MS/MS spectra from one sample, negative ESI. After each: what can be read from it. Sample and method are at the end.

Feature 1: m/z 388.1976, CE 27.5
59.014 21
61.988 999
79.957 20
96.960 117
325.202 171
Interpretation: Ion formula probably C18H30NO8-.

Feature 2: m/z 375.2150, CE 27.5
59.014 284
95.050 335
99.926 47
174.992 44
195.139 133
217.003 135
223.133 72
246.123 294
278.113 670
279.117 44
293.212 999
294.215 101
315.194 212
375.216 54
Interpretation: Mass differences fit C2H4O2 to 315.194. Fragments with one fitting formula: 95.050 C6H7O-, 59.014 C2H3O2-. Formula: undetermined. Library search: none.

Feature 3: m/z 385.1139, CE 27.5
59.014 156 C2H3O2-
71.014 134 C3H3O2-
101.024 108 C4H5O3-
113.024 89 C5H5O3-
119.050 450 C8H7O-
149.024 413 C8H5O3-
161.046 73 C6H9O5-
163.040 999 C9H7O3-
164.048 400 C9H8O3-•
179.071 118 C10H11O3-
193.014 89 C9H5O5-
208.038 199 C10H8O5-•
223.061 711 C11H11O5-
235.082 237 C9H15O7-
Interpretation: [M-H]- of C17H22O10; probably Sinapoylhexoside, COc1cc(C=CC(=O)OC2OC(CO)C(O)C(O)C2O)cc(OC)c1O or a near isomer.

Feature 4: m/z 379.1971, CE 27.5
59.014 999 C2H3O2-
Interpretation: Ion C17H31O9-, likely [M-H]- of C17H32O9; structure open.

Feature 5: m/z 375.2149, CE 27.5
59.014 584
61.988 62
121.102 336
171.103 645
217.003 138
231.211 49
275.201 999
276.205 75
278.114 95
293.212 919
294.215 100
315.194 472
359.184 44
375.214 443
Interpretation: Mass differences fit C2H4O2 to 315.194. Fragments with one fitting formula: 171.103 C9H15O3-, 121.102 C9H13-, 59.014 C2H3O2-. Formula: undetermined. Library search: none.

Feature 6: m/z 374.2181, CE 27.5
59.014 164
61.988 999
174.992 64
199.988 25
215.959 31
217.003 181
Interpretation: Fragments with one fitting formula: 59.014 C2H3O2-. Candidate ion formulas, none certain: C18H32NO7- (55% of fragment height). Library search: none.

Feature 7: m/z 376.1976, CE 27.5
59.014 999 C2H3O2-
71.014 129 C3H3O2-
101.025 129 C4H5O3-
102.986 152
300.717 102
317.296 136
Interpretation: Ion C17H30NO8-, likely [M-H]- of C17H31NO8; structure open.

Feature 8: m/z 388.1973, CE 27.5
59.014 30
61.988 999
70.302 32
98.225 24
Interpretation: Ion formula probably C18H30NO8-.

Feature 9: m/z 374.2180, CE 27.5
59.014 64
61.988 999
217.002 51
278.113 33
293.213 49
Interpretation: Fragments with one fitting formula: 59.014 C2H3O2-. Candidate ion formulas, none certain: C18H32NO7- (65% of fragment height). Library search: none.

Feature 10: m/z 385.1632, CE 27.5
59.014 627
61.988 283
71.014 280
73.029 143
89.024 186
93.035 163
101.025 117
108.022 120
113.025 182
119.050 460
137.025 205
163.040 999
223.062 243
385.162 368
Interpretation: Fragments with one fitting formula: 113.025 C5H5O3-, 101.025 C4H5O3-, 93.035 C6H5O-, 89.024 C3H5O3-, 73.029 C3H5O2-, 71.014 C3H3O2-, 59.014 C2H3O2-. Possible markers: 113.025 (hexuronic acid or hexose fragment), 93.035 (phenolate), 89.024 (lactate). Formula: undetermined. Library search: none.

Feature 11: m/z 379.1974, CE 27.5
59.014 999 C2H3O2-
71.014 114 C3H3O2-
73.030 26
85.030 38
89.024 111 C3H5O3-
101.024 88 C4H5O3-
113.024 83 C5H5O3-
119.035 40 C4H7O4-
143.035 30
161.046 45 C6H9O5-
201.114 28
209.118 51
265.129 64 C11H21O7-
379.198 190 C17H31O9- precursor
Interpretation: Ion C17H31O9-, likely [M-H]- of C17H32O9; structure open.
Candidates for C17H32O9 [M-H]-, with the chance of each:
  CC(CCCCCCC(O)CC(=O)O)OC1OC(CO)C(O)C(O)C1O (in silico) 6%
  O=C(O)CC(O)CCCCCCCCOC1OC(CO)C(O)C(O)C1O (in silico) 4%
  not listed 90%

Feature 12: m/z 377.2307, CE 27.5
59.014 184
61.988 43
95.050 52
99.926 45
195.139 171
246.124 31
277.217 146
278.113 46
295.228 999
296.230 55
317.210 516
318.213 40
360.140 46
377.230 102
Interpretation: Mass differences fit C2H4O2 to 317.210. Fragments with one fitting formula: 95.050 C6H7O-, 59.014 C2H3O2-. Formula: undetermined. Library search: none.

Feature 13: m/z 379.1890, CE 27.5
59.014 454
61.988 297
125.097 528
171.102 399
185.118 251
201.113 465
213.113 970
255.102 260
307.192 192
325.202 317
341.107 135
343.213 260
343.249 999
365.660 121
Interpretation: Mass differences fit HCl to 343.213. Fragments with one fitting formula: 125.097 C8H13O-, 59.014 C2H3O2-. Formula: undetermined. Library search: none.

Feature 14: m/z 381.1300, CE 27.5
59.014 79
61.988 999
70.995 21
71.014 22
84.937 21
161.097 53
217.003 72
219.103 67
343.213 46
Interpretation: Candidate ion formulas, none certain: C17H21N2O8- (71% of fragment height). Assuming C17H21N2O8-: fragments: 219.103 C13H15O3-, 161.097 C11H13O-, 59.014 C2H3O2-. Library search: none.

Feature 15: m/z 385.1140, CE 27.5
59.014 242 C2H3O2-
71.014 135 C3H3O2-
89.024 77 C3H5O3-
101.024 83 C4H5O3-
108.022 128 C6H4O2-•
149.024 86 C8H5O3-
161.046 74 C6H9O5-
164.048 94
175.004 246
190.027 634 C10H6O4-•
205.050 999 C11H9O4-
223.061 239 C11H11O5-
223.097 126 C12H15O4-
247.062 66 C13H11O5-
Interpretation: Ion C17H21O10-, likely [M-H]- of C17H22O10; structure open. Class: Cinnamic acids and derivatives.
Candidates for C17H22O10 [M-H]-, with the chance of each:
  Sinapoylhexoside, COc1cc(C=CC(=O)OC2OC(CO)C(O)C(O)C2O)cc(OC)c1O 8%
  COc1cc(C=CC(=O)OC2C(CO)OC(O)C(O)C2O)cc(OC)c1O 3%
  COc1cc(C=CC(=O)OC2C(O)OC(CO)C(O)C2O)cc(OC)c1O (in silico) 3%
  not listed 86%

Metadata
Species named by the depositors: Stemona japonica
Acquired on: Q Exactive
Study: Reference metabolome of Stemona japonica, several tissues, redundant spectra removed
